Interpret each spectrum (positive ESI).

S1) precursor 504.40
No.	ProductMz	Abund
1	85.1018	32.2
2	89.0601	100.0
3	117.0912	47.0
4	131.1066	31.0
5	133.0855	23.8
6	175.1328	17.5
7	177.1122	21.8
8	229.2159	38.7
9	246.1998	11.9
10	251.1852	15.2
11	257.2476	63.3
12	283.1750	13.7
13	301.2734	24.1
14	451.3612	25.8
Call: Low-mass fragments fit 131.1066 C7H15O2+, 117.0912 C6H13O2+, 89.0601 C4H9O2+, 85.1018 C6H13+. tR 542 s.

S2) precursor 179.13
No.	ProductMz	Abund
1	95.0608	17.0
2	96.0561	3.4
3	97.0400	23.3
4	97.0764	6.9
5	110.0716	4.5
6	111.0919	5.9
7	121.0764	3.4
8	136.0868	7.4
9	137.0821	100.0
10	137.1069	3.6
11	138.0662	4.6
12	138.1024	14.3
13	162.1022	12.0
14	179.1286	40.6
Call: Low-mass fragments fit 162.1022 C9H12N3+, 138.1024 C7H12N3+, 137.0821 C6H9N4+, 136.0868 C7H10N3+, 111.0919 C6H11N2+, 97.0764 C5H9N2+, 95.0608 C5H7N2+. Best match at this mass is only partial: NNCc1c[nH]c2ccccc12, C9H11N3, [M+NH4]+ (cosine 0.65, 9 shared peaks). tR 543 s.

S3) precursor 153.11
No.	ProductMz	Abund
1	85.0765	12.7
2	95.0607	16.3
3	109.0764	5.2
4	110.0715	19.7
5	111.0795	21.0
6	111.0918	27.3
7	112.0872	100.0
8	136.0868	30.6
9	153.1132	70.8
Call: Low-mass fragments fit 85.0765 C4H9N2+. tR 544 s.

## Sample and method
Sample origin: Homo sapiens
MS platform: Q Exactive
Sample metadata: method: Q Exactive; material: feces
Study: AMG SeedGrant
